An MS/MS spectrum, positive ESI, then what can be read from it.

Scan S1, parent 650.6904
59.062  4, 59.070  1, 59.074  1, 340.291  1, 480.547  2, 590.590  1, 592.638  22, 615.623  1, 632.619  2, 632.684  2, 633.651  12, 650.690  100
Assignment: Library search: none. Candidate ion formulas, none certain: C42H88N3O+ (62% of fragment height). Retention 9.6 min.

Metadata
Source: Homo sapiens
Run details: treatment: oleic acid; time: 24 h; genotype: non-target control; dose: 200 uM; material: cells; medium: delipidated serum DMEM; method: QTOF positive mode; strain: Huh7 Lok cell line
Dataset: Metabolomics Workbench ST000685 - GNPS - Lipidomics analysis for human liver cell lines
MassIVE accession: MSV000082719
